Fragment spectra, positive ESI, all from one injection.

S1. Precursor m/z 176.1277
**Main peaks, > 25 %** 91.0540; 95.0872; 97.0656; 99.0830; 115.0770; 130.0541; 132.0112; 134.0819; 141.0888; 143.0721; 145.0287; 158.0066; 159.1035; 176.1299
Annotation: Ion formula probably C8H18NO3+. Much of the strong signal is not assigned to this ion. It comes off at 76 s.

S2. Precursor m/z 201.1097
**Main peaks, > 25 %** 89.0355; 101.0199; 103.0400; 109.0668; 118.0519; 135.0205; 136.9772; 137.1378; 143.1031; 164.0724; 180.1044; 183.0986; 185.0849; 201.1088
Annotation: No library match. Formula: undetermined. Losses from the precursor: H2O to 183.0986. It comes off at 109 s.

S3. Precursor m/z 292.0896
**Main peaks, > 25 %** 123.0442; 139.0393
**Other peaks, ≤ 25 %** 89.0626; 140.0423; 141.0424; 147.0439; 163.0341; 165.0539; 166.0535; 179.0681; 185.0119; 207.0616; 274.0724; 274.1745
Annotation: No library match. Formula: undetermined. Fragments with one fitting formula: 139.0393 C7H7O3+. It comes off at 141 s.

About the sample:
Listed for the study as a whole: Homo sapiens, environmental samples
MS platform: maXis
Preparation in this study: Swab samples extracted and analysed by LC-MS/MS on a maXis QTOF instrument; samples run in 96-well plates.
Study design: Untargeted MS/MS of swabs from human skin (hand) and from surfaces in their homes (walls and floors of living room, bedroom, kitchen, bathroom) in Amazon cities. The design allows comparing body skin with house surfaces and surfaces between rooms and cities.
Sample metadata: material: house wall surface
Study: Amazon skin and environmental samples
Tags: Amazon, skin, environment
